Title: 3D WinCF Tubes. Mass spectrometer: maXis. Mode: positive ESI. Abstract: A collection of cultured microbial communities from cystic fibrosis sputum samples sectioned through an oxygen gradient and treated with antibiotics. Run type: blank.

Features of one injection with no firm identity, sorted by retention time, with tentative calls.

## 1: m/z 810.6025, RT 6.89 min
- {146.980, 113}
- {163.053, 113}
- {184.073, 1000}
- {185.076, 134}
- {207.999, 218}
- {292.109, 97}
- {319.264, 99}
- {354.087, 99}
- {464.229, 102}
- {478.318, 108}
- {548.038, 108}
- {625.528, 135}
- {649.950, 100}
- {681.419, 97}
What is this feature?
Probably PC 38:4, C46H84NO8P, as [M+H]+.
Peaks: m/z 163.053 C13H7+; m/z 207.999 C5H7NO6P+; m/z 319.264 C21H35O2+

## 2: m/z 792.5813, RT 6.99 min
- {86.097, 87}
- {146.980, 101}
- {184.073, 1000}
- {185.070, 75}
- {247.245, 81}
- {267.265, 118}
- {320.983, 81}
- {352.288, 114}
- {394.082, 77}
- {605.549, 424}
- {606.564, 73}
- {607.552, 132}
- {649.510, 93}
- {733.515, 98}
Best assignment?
Tentatively the lipid PS 36:0 (C42H82NO10P, [M+H]+). A better scan would help confirm this.
Peaks: m/z 86.097 C5H12N+; m/z 605.549 C39H73O4+

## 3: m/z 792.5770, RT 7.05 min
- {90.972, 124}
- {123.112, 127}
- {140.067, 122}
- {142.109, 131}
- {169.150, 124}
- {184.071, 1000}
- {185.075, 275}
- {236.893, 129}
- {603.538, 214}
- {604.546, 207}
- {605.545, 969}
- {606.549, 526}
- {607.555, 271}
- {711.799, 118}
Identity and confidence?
Tentatively the lipid PS 36:0 (C42H82NO10P, [M+H]+).
Peaks: m/z 603.538 C39H71O4+; m/z 604.546 C35H74NO6+

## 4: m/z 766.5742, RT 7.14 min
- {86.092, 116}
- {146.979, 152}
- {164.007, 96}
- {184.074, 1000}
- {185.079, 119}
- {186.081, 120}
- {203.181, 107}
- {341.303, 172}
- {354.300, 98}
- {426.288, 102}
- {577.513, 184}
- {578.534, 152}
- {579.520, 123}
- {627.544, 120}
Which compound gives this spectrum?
Ion formula probably C44H81NO7P+. Likely class: Glycerophospholipids.
Peaks: m/z 341.303 C21H41O3+; m/z 354.300 C21H40NO3+; m/z 627.544 C38H76O4P+

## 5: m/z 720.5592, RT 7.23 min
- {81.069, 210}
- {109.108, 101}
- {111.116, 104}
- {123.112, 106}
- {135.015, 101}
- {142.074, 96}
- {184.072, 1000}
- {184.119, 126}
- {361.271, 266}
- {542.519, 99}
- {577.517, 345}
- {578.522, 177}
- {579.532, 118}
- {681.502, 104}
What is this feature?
Ion formula probably C39H79NO8P+. A better scan would help confirm this.
Peaks: m/z 81.069 C6H9+; m/z 111.116 C8H15+; m/z 361.271 C23H37O3+; m/z 577.517 C37H69O4+; m/z 578.522 C33H73NO4P+; m/z 579.532 C37H71O4+

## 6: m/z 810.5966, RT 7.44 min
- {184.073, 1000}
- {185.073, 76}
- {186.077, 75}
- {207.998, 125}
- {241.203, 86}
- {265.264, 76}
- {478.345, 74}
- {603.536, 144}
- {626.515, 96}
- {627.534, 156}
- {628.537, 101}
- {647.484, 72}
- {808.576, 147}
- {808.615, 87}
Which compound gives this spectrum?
Ion C46H85NO8P+, likely [M+H]+ of C46H84NO8P; structure open. Likely class: Glycerophospholipids.
Peaks: m/z 207.998 C5H7NO6P+; m/z 478.345 C28H49NO3P+; m/z 603.536 C39H71O4+; m/z 627.534 C41H71O4+; m/z 628.537 C37H75NO4P+

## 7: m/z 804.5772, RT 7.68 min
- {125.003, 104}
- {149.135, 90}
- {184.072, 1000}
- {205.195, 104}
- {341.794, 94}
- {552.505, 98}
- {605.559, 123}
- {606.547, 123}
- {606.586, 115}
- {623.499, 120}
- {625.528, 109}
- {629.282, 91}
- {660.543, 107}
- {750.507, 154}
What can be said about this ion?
Tentatively the lipid PS 37:1 (C43H82NO10P, [M+H]+).
Peaks: m/z 205.195 C15H25+; m/z 605.559 C36H78O4P+; m/z 625.528 C38H74O4P+

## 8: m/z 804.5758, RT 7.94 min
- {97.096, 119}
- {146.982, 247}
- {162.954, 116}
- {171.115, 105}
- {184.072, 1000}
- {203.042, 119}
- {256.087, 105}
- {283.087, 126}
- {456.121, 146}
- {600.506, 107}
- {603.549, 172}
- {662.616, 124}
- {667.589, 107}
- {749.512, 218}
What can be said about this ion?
Tentatively the lipid PS 37:1 (C43H82NO10P, [M+H]+).
Peaks: m/z 171.115 C13H15+; m/z 600.506 C35H71NO4P+; m/z 667.589 C41H79O6+
